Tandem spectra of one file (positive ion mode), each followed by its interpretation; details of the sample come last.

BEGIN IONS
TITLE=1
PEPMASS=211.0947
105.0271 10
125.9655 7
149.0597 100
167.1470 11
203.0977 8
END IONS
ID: Best ion formula, uncertain: C11H15O4+. Eluted at 154 s.
Possible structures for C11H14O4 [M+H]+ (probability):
0.25 2-(2-Hydroxyethoxy)ethyl benzoate, O=C(OCCOCCO)c1ccccc1
0.75 something else

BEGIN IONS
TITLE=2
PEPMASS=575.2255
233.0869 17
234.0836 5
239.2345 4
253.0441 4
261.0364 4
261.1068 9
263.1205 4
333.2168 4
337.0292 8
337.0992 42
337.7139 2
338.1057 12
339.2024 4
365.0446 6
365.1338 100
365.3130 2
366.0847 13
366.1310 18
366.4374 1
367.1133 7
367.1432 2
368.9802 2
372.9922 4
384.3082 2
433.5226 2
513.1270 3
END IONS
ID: Ion C31H36NaO9+, likely [M+Na]+ of C31H36O9; structure open. A better scan would help confirm this. Eluted at 160 s.

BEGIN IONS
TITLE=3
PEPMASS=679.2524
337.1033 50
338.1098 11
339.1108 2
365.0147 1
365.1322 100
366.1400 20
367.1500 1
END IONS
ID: Ranked ion formulas (unconfirmed): C40H39O10+ (score 0.18, explains 96%); C33H43O15+ (score 0.17, explains 100%). Eluted at 160 s.

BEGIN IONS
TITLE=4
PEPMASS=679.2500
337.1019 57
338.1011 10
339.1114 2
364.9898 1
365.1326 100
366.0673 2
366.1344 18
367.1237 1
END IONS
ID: Ranked ion formulas (unconfirmed): C33H43O15+ (score 0.10, explains 100%). Eluted at 161 s.

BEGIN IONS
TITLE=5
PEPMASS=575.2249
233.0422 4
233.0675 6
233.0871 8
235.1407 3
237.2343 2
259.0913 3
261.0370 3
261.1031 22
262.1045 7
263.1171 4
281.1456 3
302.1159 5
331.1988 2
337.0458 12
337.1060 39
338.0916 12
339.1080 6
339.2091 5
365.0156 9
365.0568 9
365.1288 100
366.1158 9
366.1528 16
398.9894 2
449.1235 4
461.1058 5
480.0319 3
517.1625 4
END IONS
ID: Best ion formula, uncertain: C31H36NaO9+. A better scan would help confirm this. Some main peaks are unassigned, so the spectrum may be mixed. Eluted at 161 s.

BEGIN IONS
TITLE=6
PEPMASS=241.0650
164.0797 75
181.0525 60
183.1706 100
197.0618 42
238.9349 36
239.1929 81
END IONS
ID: Best ion formula, uncertain: C9H14NaO6+. A better scan would help confirm this. Eluted at 174 s.

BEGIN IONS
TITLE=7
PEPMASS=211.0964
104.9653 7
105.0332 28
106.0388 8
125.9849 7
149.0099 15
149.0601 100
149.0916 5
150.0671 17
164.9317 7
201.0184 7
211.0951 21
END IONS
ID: [M+H]+ of C11H14O4, probably 2-(2-Hydroxyethoxy)ethyl benzoate, O=C(OCCOCCO)c1ccccc1. Class: Benzene and substituted derivatives. A better scan would help confirm this. Eluted at 187 s.
Possible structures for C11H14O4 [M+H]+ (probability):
0.77 2-(2-Hydroxyethoxy)ethyl benzoate, O=C(OCCOCCO)c1ccccc1
0.23 something else

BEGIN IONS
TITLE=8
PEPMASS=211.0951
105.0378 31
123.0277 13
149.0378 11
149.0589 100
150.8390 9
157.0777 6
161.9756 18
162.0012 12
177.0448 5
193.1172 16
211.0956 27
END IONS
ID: Composition C11H15O4+; not identified further. A better scan would help confirm this. Eluted at 188 s.

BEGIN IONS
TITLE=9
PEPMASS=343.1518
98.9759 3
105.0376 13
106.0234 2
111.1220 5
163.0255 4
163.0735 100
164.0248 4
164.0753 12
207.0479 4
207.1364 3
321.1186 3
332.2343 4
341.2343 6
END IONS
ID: [M+H]+ of C20H22O5, probably Di(propylene glycol) dibenzoate, CC(COCC(C)OC(=O)c1ccccc1)OC(=O)c1ccccc1. A better scan would help confirm this. Eluted at 190 s.
Possible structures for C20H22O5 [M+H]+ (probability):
0.75 Di(propylene glycol) dibenzoate, CC(COCC(C)OC(=O)c1ccccc1)OC(=O)c1ccccc1
0.05 2-(2-benzoyloxypropoxy)propyl benzoate, CC(COC(=O)c1ccccc1)OCC(C)OC(=O)c1ccccc1
0.20 something else

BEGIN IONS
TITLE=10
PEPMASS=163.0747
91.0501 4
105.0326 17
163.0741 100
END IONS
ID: Ion C10H11O2+, likely [M+H]+ of C10H10O2; structure open. Eluted at 191 s.
Possible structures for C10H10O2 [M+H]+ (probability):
0.18 Benzoylacetone, CC(=O)CC(=O)c1ccccc1
0.14 Allyl benzoate, C=CCOC(=O)c1ccccc1
0.13 6-(furan-2-yl)hex-5-yn-2-one, CC(=O)CCC#Cc1ccco1
0.12 3-methyl-2,4-benzodioxepine, CC1OC=c2ccccc2=CO1
0.06 1-(7-methoxycyclohepta-1,3,4,6-tetraen-1-yl)ethanone, COC1=CC=C=CC=C1C(C)=O
0.37 something else

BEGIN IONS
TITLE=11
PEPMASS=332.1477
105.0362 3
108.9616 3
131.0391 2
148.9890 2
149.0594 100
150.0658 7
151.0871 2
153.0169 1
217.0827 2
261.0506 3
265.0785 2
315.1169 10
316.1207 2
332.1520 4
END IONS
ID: Composition C18H22NO5+; not identified further. A better scan would help confirm this. Eluted at 219 s.
Possible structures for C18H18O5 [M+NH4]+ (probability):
0.30 Diethylene glycol dibenzoate, O=C(OCCOCCOC(=O)c1ccccc1)c1ccccc1
0.70 something else

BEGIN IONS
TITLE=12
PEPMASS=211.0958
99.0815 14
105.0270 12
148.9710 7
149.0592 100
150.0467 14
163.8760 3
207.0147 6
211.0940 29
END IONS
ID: Best ion formula, uncertain: C11H15O4+. Eluted at 219 s.
Possible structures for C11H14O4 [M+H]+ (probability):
0.17 2-(2-Hydroxyethoxy)ethyl benzoate, O=C(OCCOCCO)c1ccccc1
0.83 something else

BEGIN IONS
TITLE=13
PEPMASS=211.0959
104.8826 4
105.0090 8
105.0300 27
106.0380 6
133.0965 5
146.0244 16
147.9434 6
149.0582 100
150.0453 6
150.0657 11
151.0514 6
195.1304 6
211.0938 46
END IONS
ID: [M+H]+ of C11H14O4, probably 2-(2-Hydroxyethoxy)ethyl benzoate, O=C(OCCOCCO)c1ccccc1. Class: Benzene and substituted derivatives. A better scan would help confirm this. Eluted at 222 s.
Possible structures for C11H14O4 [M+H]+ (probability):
0.77 2-(2-Hydroxyethoxy)ethyl benzoate, O=C(OCCOCCO)c1ccccc1
0.23 something else

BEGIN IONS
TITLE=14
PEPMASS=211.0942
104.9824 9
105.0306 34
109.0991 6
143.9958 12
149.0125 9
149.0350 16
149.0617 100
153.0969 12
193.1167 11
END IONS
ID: Best ion formula, uncertain: C11H15O4+. A better scan would help confirm this. Some main peaks are unassigned, so the spectrum may be mixed. Eluted at 223 s.

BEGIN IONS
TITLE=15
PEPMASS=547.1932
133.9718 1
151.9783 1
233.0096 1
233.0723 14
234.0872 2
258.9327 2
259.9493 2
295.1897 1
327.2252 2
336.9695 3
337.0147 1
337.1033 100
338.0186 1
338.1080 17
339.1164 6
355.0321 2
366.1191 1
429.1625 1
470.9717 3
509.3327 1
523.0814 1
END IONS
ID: Ranked ion formulas (unconfirmed): C23H35N2O11S+ (score 0.08, explains 84%). Eluted at 226 s.

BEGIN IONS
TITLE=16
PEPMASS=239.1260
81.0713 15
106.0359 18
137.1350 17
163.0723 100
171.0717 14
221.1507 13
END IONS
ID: Composition C13H19O4+; not identified further. A better scan would help confirm this. Some main peaks are unassigned, so the spectrum may be mixed. Eluted at 237 s.

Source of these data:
Acquired on: maXis
Study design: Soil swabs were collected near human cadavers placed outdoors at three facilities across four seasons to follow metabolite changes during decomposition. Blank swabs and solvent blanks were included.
Run type: blank
Method: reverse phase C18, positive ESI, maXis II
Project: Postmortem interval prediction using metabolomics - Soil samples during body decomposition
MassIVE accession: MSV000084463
